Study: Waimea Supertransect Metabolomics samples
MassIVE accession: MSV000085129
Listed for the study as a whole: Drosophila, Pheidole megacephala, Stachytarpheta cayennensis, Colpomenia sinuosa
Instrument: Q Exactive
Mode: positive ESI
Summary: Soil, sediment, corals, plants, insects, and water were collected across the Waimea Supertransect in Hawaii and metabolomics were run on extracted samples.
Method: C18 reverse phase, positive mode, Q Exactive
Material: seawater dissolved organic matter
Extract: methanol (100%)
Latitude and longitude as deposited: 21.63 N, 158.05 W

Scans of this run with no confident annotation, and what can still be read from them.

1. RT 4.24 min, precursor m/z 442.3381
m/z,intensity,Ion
97.0655,0.039,
99.0447,0.052,C5H7O2+
99.0811,0.058,C6H11O+
101.0965,0.038,
115.0758,0.145,C6H11O2+
117.0914,1.000,C6H13O2+
131.0706,0.056,C6H11O3+
175.1332,0.418,C9H19O3+
233.1750,0.160,C12H25O4+
251.1857,0.045,C12H27O5+ (C9H21NO3 lost)
259.1334,0.032,
269.1175,0.034,
287.1282,0.040,
315.1235,0.045,
319.1181,0.034,
329.1386,0.036,
333.0968,0.034,
333.1342,0.033,
347.1122,0.032,
347.1497,0.065,
357.1337,0.032,
361.1262,0.034,
361.1692,0.033,
375.1442,0.054,
389.1562,0.035,
393.1562,0.051,
407.1721,0.052,
425.3107,0.129,C21H45O8+ (NH3 lost)
What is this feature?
Tentatively PPG (7), CC(O)COC(C)COC(C)COC(C)COC(C)COC(C)COC(C)CO (C21H44O8, [M+NH4]+).
Candidates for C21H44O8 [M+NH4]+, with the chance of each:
PPG (7), CC(O)COC(C)COC(C)COC(C)COC(C)COC(C)COC(C)CO 0.65
CC(O)COCC(C)OCC(C)OCC(C)OCC(C)OCC(C)OCC(C)O 0.04
something else 0.31

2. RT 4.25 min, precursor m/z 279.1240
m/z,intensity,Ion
119.0861,0.184,C9H11+ (C6H8O5 lost)
135.0809,0.241,C9H11O+ (C6H8O4 lost)
145.1015,0.216,C11H13+ (C4H6O5 lost)
149.0962,0.187,C10H13O+ (C5H6O4 lost)
159.0808,0.254,C11H11O+ (C4H8O4 lost)
159.1170,0.270,C12H15+ (C3H4O5 lost)
173.0963,0.341,C12H13O+ (C3H6O4 lost)
173.1327,0.194,C13H17+ (C2H2O5 lost)
177.0912,0.289,C11H13O2+ (C4H6O3 lost)
187.0757,0.177,C12H11O2+ (C3H8O3 lost)
187.1119,0.232,C13H15O+ (C2H4O4 lost)
191.0706,0.234,C11H11O3+ (C4H8O2 lost)
191.1071,0.232,C12H15O2+ (C3H4O3 lost)
201.0914,0.316,C13H13O2+ (C2H6O3 lost)
201.1278,0.339,C14H17O+ (CH2O4 lost)
205.0861,0.270,C12H13O3+ (C3H6O2 lost)
205.1229,0.210,C13H17O2+ (C2H2O3 lost)
215.0338,0.220,
219.0633,0.211,
219.1015,0.481,C13H15O3+ (C2H4O2 lost)
219.1376,0.421,
229.1225,0.178,
233.1172,0.271,C14H17O3+ (CH2O2 lost)
247.0962,0.218,C14H15O4+ (CH4O lost)
247.1331,1.000,
261.1131,0.237,C15H17O4+ (H2O lost)
261.1493,0.257,
279.1240,0.441,C15H19O5+ precursor
Annotation?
The ion is C15H19O5+.

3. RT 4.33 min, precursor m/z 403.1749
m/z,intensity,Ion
107.0862,0.186,C8H11+
109.0652,0.219,C7H9O+
119.0861,0.185,C9H11+
121.0653,0.199,C8H9O+
135.0807,0.217,C9H11O+
137.0597,0.187,C8H9O2+
145.1014,0.203,C11H13+
149.0965,0.216,C10H13O+
157.1017,0.207,C12H13+
159.0812,0.208,C11H11O+
173.0965,0.228,C12H13O+
186.1133,0.189,
187.1127,0.190,C13H15O+
228.1968,0.182,
255.1020,0.184,C16H15O3+ (C6H12O4 lost)
279.1387,0.205,C19H19O2+ (C3H8O5 lost)
297.1487,0.235,C19H21O3+ (C3H6O4 lost)
311.1643,0.195,C20H23O3+ (C2H4O4 lost)
325.1436,0.232,C20H21O4+ (C2H6O3 lost)
325.1800,0.177,C21H25O3+ (CH2O4 lost)
343.1175,0.214,C19H19O6+ (C3H8O lost)
343.1554,0.282,C20H23O5+ (C2H4O2 lost)
357.1704,0.198,C21H25O5+ (CH2O2 lost)
367.1914,0.208,
371.1516,0.277,C21H23O6+ (CH4O lost)
385.1620,0.352,
385.2072,0.277,
403.1755,1.000,C22H27O7+ precursor
What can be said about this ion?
The ion is C22H27O7+.

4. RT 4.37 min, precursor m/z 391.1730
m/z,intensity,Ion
107.0859,0.189,C8H11+
109.0652,0.184,C7H9O+
133.1012,0.181,C10H13+
135.0807,0.211,C9H11O+
145.1017,0.191,C11H13+
149.0235,1.000,C8H5O3+
161.0962,0.180,C11H13O+
173.0960,0.211,C12H13O+
175.0755,0.171,C11H11O2+
199.1120,0.171,C14H15O+ (C7H12O6 lost)
211.1129,0.221,C15H15O+ (C6H12O6 lost)
213.0914,0.180,C14H13O2+ (C7H14O5 lost)
243.1388,0.169,C16H19O2+ (C5H8O5 lost)
253.1242,0.227,C17H17O2+ (C4H10O5 lost)
267.1396,0.177,C18H19O2+ (C3H8O5 lost)
271.1349,0.312,C17H19O3+ (C4H8O4 lost)
285.1504,0.209,C18H21O3+ (C3H6O4 lost)
295.1343,0.173,C19H19O3+ (C2H8O4 lost)
299.0942,0.176,
299.1296,0.249,C18H19O4+ (C3H8O3 lost)
313.1448,0.412,C19H21O4+ (C2H6O3 lost)
313.1818,0.247,C20H25O3+ (CH2O4 lost)
331.1554,0.236,C19H23O5+ (C2H4O2 lost)
341.1392,0.228,C20H21O5+ (CH6O2 lost)
359.1500,0.293,C20H23O6+ (CH4O lost)
373.1620,0.286,
373.2050,0.312,
391.1753,0.848,C21H27O7+ precursor
Identity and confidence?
Best ion formula, uncertain: C21H27O7+. A better scan would help confirm this.

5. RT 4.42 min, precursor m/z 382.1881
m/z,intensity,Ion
199.1116,0.313,C14H15O+ (C5H13NO6 lost)
227.1078,0.426,
231.1025,0.313,C14H15O3+ (C5H13NO4 lost)
241.1235,0.303,C16H17O2+ (C3H11NO5 lost)
245.1178,0.411,C15H17O3+ (C4H11NO4 lost)
255.1026,0.352,C16H15O3+ (C3H13NO4 lost)
259.1331,0.516,C16H19O3+ (C3H9NO4 lost)
269.1189,0.433,C17H17O3+ (C2H11NO4 lost)
269.1554,0.325,C18H21O2+ (CH7NO5 lost)
273.1137,0.429,C16H17O4+ (C3H11NO3 lost)
273.1505,0.318,C17H21O3+ (C2H7NO4 lost)
287.1294,0.757,C17H19O4+ (C2H9NO3 lost)
287.1653,0.407,C18H23O3+ (CH5NO4 lost)
301.1454,0.363,C18H21O4+ (CH7NO3 lost)
301.1815,0.421,
305.1042,0.369,C16H17O6+ (C3H11NO lost)
305.1400,0.647,C17H21O5+ (C2H7NO2 lost)
315.1241,0.591,C18H19O5+ (CH9NO2 lost)
315.1611,0.497,
319.1555,0.516,C18H23O5+ (CH5NO2 lost)
319.1921,0.502,
329.1772,0.537,
333.1351,0.904,C18H21O6+ (CH7NO lost)
333.1713,0.395,
347.1500,0.918,C19H23O6+ (H2O + NH3 lost)
347.1870,1.000,
365.1611,0.922,C19H25O7+ (NH3 lost)
365.1985,0.640,
Annotation?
Likely formula C19H24O7 ([M+NH4]+, ion C19H28NO7+).

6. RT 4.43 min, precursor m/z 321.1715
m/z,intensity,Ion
119.0858,0.263,C9H11+
159.0807,0.283,C11H11O+ (C7H14O4 lost)
159.1172,0.338,C12H15+ (C6H10O5 lost)
173.0963,0.394,C12H13O+ (C6H12O4 lost)
187.1120,0.376,C13H15O+ (C5H10O4 lost)
201.0916,0.470,C13H13O2+ (C5H12O3 lost)
201.1279,0.327,C14H17O+ (C4H8O4 lost)
215.1069,0.451,C14H15O2+ (C4H10O3 lost)
215.1424,0.264,
219.1020,0.266,C13H15O3+ (C5H10O2 lost)
229.0862,0.436,
229.1223,0.437,C15H17O2+ (C3H8O3 lost)
233.0815,0.333,C13H13O4+ (C5H12O lost)
233.1171,0.391,C14H17O3+ (C4H8O2 lost)
243.1020,0.399,C15H15O3+ (C3H10O2 lost)
243.1382,0.557,C16H19O2+ (C2H6O3 lost)
247.0963,0.301,C14H15O4+ (C4H10O lost)
247.1333,0.309,C15H19O3+ (C3H6O2 lost)
257.1537,0.252,C17H21O2+ (CH2O2 + H2O lost)
261.1130,0.603,C15H17O4+ (C3H8O lost)
261.1493,0.456,C16H21O3+ (C2H4O2 lost)
271.1312,0.259,
275.1649,0.424,C17H23O3+ (CH2O2 lost)
289.1079,0.390,
289.1444,0.476,C17H21O4+ (CH4O lost)
303.1239,0.296,
303.1598,0.527,C18H23O4+ (H2O lost)
321.1702,1.000,C18H25O5+ precursor
Which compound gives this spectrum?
Likely formula C18H24O5 ([M+H]+, ion C18H25O5+). A better scan would help confirm this.

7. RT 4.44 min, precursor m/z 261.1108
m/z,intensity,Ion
105.0705,0.044,C8H9+ (C5H9NaO4 lost)
131.0860,0.064,C10H11+ (C3H7NaO4 lost)
137.0600,0.074,C8H9O2+ (C5H9NaO2 lost)
145.1018,0.100,C11H13+ (C2H5NaO4 lost)
157.1014,0.045,C12H13+ (CH5NaO4 lost)
159.0807,0.087,C11H11O+ (C2H7NaO3 lost)
159.1172,0.086,C12H15+ (CH3NaO4 lost)
173.0603,0.053,C11H9O2+ (C2H9NaO2 lost)
173.0965,0.154,C12H13O+ (CH5NaO3 lost)
173.1323,0.081,
187.0761,0.082,C12H11O2+ (CH7NaO2 lost)
187.1119,0.128,C13H15O+ (H3NaO3 lost)
191.1072,0.057,C12H15O2+ (CH3NaO2 lost)
197.1331,0.047,
201.0551,0.073,
201.0914,0.226,C13H13O2+ (H5NaO2 lost)
201.1279,0.172,
215.1079,0.120,
215.1428,0.084,
219.1015,0.073,
219.1389,0.046,
229.0505,0.048,
229.0869,0.079,
229.1230,0.052,
233.1183,0.059,
243.1016,0.185,C13H16NaO3+ (H2O lost)
243.1386,0.113,
261.1112,1.000,C13H18NaO4+ precursor
Best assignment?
Best ion formula, uncertain: C13H18NaO4+.

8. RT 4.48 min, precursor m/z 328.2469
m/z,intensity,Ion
99.0449,0.051,C5H7O2+
107.0863,0.045,C8H11+
119.0864,0.047,C9H11+
147.1167,0.041,C11H15+ (C7H19NO4 lost)
153.1277,0.064,C10H17O+ (C8H17NO3 lost)
158.1178,0.042,C8H16NO2+ (C10H18O2 lost)
162.1131,0.061,C7H16NO3+ (C11H18O lost)
173.0965,0.057,C12H13O+ (C6H21NO3 lost)
176.1285,0.971,C8H18NO3+ (C10H16O lost)
177.0914,0.077,C11H13O2+ (C7H21NO2 lost)
187.1118,0.056,
191.1067,0.085,
205.1226,0.091,
215.1069,0.054,
219.1020,0.095,
219.1377,0.045,
233.1175,0.143,
237.1118,0.052,
247.1333,0.047,
251.1277,0.119,
261.1129,0.089,
265.1435,0.076,
269.1741,0.049,
279.1233,0.162,
293.1385,0.160,
293.1751,0.070,
311.1490,0.173,
328.2487,1.000,C18H34NO4+ precursor
Identity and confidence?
Best ion formula, uncertain: C18H34NO4+. A better scan would help confirm this.

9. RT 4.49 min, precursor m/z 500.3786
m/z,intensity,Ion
95.0862,0.022,
97.0656,0.034,
99.0447,0.031,
99.0810,0.041,C6H11O+
101.0965,0.039,
109.0654,0.027,
115.0758,0.126,C6H11O2+
117.0551,0.234,C5H9O3+
117.0914,1.000,C6H13O2+
123.0810,0.025,
129.0914,0.043,C7H13O2+
131.0708,0.048,C6H11O3+
135.0808,0.023,
141.0551,0.021,
153.0555,0.025,
163.0763,0.024,
167.0710,0.021,
175.1332,0.429,C9H19O3+
187.1119,0.024,
233.1750,0.164,C12H25O4+
251.1868,0.028,
291.2168,0.035,
309.2274,0.026,
387.1817,0.022,
405.1540,0.023,
433.1493,0.030,
451.1567,0.024,
483.3547,0.055,C24H51O9+ (NH3 lost)
What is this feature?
Tentatively PPG (8), CC(O)COC(C)COC(C)COC(C)COC(C)COC(C)COC(C)COC(C)CO (C24H50O9, [M+NH4]+).
Candidates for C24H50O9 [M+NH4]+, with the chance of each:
PPG (8), CC(O)COC(C)COC(C)COC(C)COC(C)COC(C)COC(C)COC(C)CO 0.63
OCCCOCCCOCCCOCCCOCCCOCCCOCCCOCCCO 0.05
CC(O)COC(C)COC(C)COC(C)COCC(C)OCC(C)OCC(C)OCC(C)O 0.04
something else 0.28

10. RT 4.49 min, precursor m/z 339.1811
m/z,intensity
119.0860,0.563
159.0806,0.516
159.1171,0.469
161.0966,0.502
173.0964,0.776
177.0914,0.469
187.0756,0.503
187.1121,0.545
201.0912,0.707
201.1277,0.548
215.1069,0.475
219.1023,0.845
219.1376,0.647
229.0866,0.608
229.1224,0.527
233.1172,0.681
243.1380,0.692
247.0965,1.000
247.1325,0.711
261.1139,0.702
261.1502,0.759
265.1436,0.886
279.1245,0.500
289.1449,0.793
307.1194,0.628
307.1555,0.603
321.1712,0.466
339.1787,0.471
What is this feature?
Likely calcium adduct ion: CaC15H32O4Na+.

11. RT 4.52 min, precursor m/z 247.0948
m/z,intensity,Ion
105.0705,0.010,
119.0859,0.014,C9H11+ (C3H5NaO4 lost)
124.0873,0.305,
131.0856,0.013,C10H11+ (C2H5NaO4 lost)
143.0859,0.013,C11H11+ (CH5NaO4 lost)
145.1014,0.015,C11H13+ (CH3NaO4 lost)
148.0873,0.014,
157.1016,0.009,
159.0808,0.014,C11H11O+ (CH5NaO3 lost)
159.1172,0.025,
161.0965,0.010,
173.0963,0.024,C12H13O+ (H3NaO3 lost)
173.1329,0.016,
177.0919,0.009,
187.0757,0.028,C12H11O2+ (H5NaO2 lost)
187.1121,0.038,
201.0914,0.010,
201.1275,0.032,
205.0865,0.009,
205.1225,0.014,
206.1910,0.009,
215.0705,0.015,
215.1061,0.011,
219.1016,0.009,
219.1377,0.011,
229.0867,0.013,
229.1221,0.025,
247.0946,1.000,C12H16NaO4+ precursor
What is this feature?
Likely formula C12H16O4 ([M+Na]+, ion C12H16NaO4+).

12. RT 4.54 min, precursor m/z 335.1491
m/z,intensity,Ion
119.0859,0.228,C9H11+
135.0807,0.273,C9H11O+
159.1171,0.243,C12H15+ (C6H8O6 lost)
161.0961,0.261,C11H13O+ (C7H10O5 lost)
173.0965,0.358,C12H13O+ (C6H10O5 lost)
187.1121,0.343,C13H15O+ (C5H8O5 lost)
201.0918,0.372,C13H13O2+ (C5H10O4 lost)
201.1279,0.231,C14H17O+ (C4H6O5 lost)
215.1070,0.432,C14H15O2+ (C4H8O4 lost)
215.1424,0.254,
229.0870,0.229,C14H13O3+ (C4H10O3 lost)
229.1228,0.529,C15H17O2+ (C3H6O4 lost)
243.1019,0.473,C15H15O3+ (C3H8O3 lost)
243.1377,0.320,C16H19O2+ (C2H4O4 lost)
247.1333,0.231,C15H19O3+ (C3H4O3 lost)
257.1189,0.532,C16H17O3+ (C2H6O3 lost)
257.1548,0.477,C17H21O2+ (CH2O4 lost)
261.1114,0.258,
261.1488,0.226,C16H21O3+ (C2H2O3 lost)
275.1295,0.521,C16H19O4+ (C2H4O2 lost)
275.1652,0.225,
285.1501,0.252,
299.1655,0.235,
303.1249,0.517,C17H19O5+ (CH4O lost)
303.1607,0.408,
317.1396,0.336,C18H21O5+ (H2O lost)
317.1766,0.457,
335.1493,1.000,C18H23O6+ precursor
What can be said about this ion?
The ion is C18H23O6+. A better scan would help confirm this.

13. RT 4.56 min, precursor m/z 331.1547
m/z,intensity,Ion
95.0859,0.160,C7H11+
99.0447,0.234,C5H7O2+
119.0860,0.157,C9H11+
133.1014,0.160,C10H13+ (C9H10O5 lost)
145.1017,0.139,C11H13+ (C8H10O5 lost)
163.1114,0.160,C11H15O+ (C8H8O4 lost)
171.1164,0.143,
173.0963,0.150,C12H13O+ (C7H10O4 lost)
187.1125,0.163,C13H15O+ (C6H8O4 lost)
211.1126,0.223,C15H15O+ (C4H8O4 lost)
225.0919,0.136,C15H13O2+ (C4H10O3 lost)
225.1271,0.202,C16H17O+ (C3H6O4 lost)
229.1227,0.150,C15H17O2+ (C4H6O3 lost)
239.1078,0.249,C16H15O2+ (C3H8O3 lost)
243.1387,0.162,C16H19O2+ (C3H4O3 lost)
253.0862,0.137,C16H13O3+ (C3H10O2 lost)
253.1230,0.238,C17H17O2+ (C2H6O3 lost)
257.1169,0.178,C16H17O3+ (C3H6O2 lost)
271.0974,0.180,C16H15O4+ (C3H8O lost)
271.1337,0.385,C17H19O3+ (C2H4O2 lost)
285.1501,0.207,C18H21O3+ (CH2O2 lost)
285.1852,0.173,
299.0935,0.154,
299.1290,0.286,C18H19O4+ (CH4O lost)
313.1081,0.154,
313.1438,0.300,C19H21O4+ (H2O lost)
313.1806,0.348,
331.1548,1.000,C19H23O5+ precursor
Identity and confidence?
Best ion formula, uncertain: C19H23O5+.

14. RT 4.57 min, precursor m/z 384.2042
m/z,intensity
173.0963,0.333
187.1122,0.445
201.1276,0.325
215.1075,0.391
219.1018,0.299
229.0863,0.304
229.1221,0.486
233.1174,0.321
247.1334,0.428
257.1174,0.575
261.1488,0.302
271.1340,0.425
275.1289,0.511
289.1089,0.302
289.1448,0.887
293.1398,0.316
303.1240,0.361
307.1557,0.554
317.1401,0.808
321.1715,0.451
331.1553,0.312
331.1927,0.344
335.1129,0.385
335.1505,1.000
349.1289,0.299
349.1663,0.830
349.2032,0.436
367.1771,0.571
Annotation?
Likely metal adduct ion.

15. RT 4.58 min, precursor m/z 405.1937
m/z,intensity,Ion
95.0861,0.220,C7H11+
107.0862,0.218,C8H11+
109.0653,0.296,C7H9O+
113.0237,0.295,C5H5O3+
119.0860,0.209,C9H11+
135.0812,0.266,C9H11O+
157.1021,0.206,C12H13+
161.0963,0.267,C11H13O+
201.0920,0.213,C13H13O2+
225.1277,0.212,C16H17O+ (C6H12O6 lost)
253.1242,0.203,C17H17O2+ (C5H12O5 lost)
267.1037,0.224,
267.1374,0.281,C18H19O2+ (C4H10O5 lost)
281.1187,0.192,
285.1177,0.246,
285.1446,0.258,
295.1351,0.205,C19H19O3+ (C3H10O4 lost)
299.1296,0.205,C18H19O4+ (C4H10O3 lost)
309.1503,0.222,C20H21O3+ (C2H8O4 lost)
313.1087,0.193,
313.1451,0.281,C19H21O4+ (C3H8O3 lost)
327.1604,0.364,C20H23O4+ (C2H6O3 lost)
341.1756,0.208,C21H25O4+ (CH2O2 + H2O lost)
345.1704,0.291,C20H25O5+ (C2H4O2 lost)
355.1558,0.223,C21H23O5+ (CH6O2 lost)
373.1686,0.302,C21H25O6+ (CH4O lost)
387.1785,0.320,
405.1937,1.000,C22H29O7+ precursor
What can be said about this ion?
Likely formula C22H28O7 ([M+H]+, ion C22H29O7+). A better scan would help confirm this.

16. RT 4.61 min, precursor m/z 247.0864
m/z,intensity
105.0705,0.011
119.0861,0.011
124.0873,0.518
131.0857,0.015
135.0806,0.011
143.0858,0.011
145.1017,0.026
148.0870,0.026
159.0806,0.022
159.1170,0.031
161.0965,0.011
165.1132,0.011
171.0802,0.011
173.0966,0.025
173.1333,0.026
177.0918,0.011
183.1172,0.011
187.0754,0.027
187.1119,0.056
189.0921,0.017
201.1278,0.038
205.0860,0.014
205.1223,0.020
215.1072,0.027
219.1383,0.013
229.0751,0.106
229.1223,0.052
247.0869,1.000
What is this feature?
Candidate ion formulas, none certain: C13H17ClNaO+ 0.09. Low-mass fragments fit 159.1170 C12H15+.

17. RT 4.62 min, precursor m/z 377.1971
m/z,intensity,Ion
107.0864,0.408,C8H11+
119.0861,0.411,C9H11+
123.0811,0.294,C8H11O+
133.1016,0.263,C10H13+
173.0971,0.298,C12H13O+
197.1331,0.261,C15H17+ (C6H12O6 lost)
211.1121,0.282,C15H15O+ (C6H14O5 lost)
225.1279,0.290,C16H17O+ (C5H12O5 lost)
229.1229,0.282,C15H17O2+ (C6H12O4 lost)
239.1075,0.302,
243.1391,0.323,C16H19O2+ (C5H10O4 lost)
257.1174,0.427,C16H17O3+ (C5H12O3 lost)
267.1387,0.286,C18H19O2+ (C3H10O4 lost)
271.1343,0.320,C17H19O3+ (C4H10O3 lost)
281.1539,0.347,C19H21O2+ (C2H8O4 lost)
285.1145,0.268,
285.1489,0.294,C18H21O3+ (C3H8O3 lost)
299.1285,0.501,C18H19O4+ (C3H10O2 lost)
299.1646,0.553,C19H23O3+ (C2H6O3 lost)
313.1798,0.296,C20H25O3+ (CH2O2 + H2O lost)
317.1399,0.557,C18H21O5+ (C3H8O lost)
317.1762,0.417,C19H25O4+ (C2H4O2 lost)
327.1601,0.424,C20H23O4+ (CH6O2 lost)
345.1335,0.382,
345.1687,0.424,
359.1488,0.307,
359.1866,0.548,C21H27O5+ (H2O lost)
377.1973,1.000,C21H29O6+ precursor
What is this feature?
Likely formula C21H28O6 ([M+H]+, ion C21H29O6+).

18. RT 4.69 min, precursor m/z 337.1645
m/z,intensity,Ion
133.1015,0.471,C10H13+
145.1018,0.373,C11H13+ (C7H12O6 lost)
157.1015,0.396,C12H13+ (C6H12O6 lost)
161.0965,0.398,C11H13O+ (C7H12O5 lost)
175.1120,0.464,C12H15O+ (C6H10O5 lost)
189.0916,0.448,C12H13O2+ (C6H12O4 lost)
189.1280,0.411,C13H17O+ (C5H8O5 lost)
199.1120,0.464,C14H15O+ (C4H10O5 lost)
203.1070,0.632,C13H15O2+ (C5H10O4 lost)
213.0916,0.399,
213.1280,0.366,C15H17O+ (C3H8O5 lost)
217.0861,0.388,C13H13O3+ (C5H12O3 lost)
217.1226,0.685,C14H17O2+ (C4H8O4 lost)
227.1075,0.583,C15H15O2+ (C3H10O4 lost)
231.1024,0.455,C14H15O3+ (C4H10O3 lost)
231.1381,0.451,C15H19O2+ (C3H6O4 lost)
241.1227,0.442,C16H17O2+ (C2H8O4 lost)
245.0812,0.398,
245.1177,1.000,C15H17O3+ (C3H8O3 lost)
259.1337,0.780,C16H19O3+ (C2H6O3 lost)
263.1285,0.430,C15H19O4+ (C3H6O2 lost)
277.1088,0.373,C15H17O5+ (C3H8O lost)
277.1446,0.646,C16H21O4+ (C2H4O2 lost)
287.1284,0.487,C17H19O4+ (CH6O2 lost)
305.1393,0.761,C17H21O5+ (CH4O lost)
319.1548,0.437,C18H23O5+ (H2O lost)
319.1909,0.443,
337.1654,0.629,C18H25O6+ precursor
Identity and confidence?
Likely formula C18H24O6 ([M+H]+, ion C18H25O6+).

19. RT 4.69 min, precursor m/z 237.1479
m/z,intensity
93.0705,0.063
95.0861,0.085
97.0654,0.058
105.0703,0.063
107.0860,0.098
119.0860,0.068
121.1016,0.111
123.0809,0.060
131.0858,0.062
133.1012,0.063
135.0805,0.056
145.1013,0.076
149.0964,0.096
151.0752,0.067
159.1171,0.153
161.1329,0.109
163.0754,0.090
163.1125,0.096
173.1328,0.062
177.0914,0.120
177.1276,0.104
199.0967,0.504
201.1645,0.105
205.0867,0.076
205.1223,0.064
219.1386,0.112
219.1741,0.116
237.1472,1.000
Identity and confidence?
Mass differences fit H2O to 219.1386, CH4O to 205.1223, C2H4O2 to 177.1276, CH2O2 + H2O to 173.1328. Low-mass fragments fit 173.1328 C13H17+, 161.1329 C12H17+, 159.1171 C12H15+, 145.1013 C11H13+, 133.1012 C10H13+, 131.0858 C10H11+, 121.1016 C9H13+, 119.0860 C9H11+, 107.0860 C8H11+, 105.0703 C8H9+, 95.0861 C7H11+, 93.0705 C7H9+.
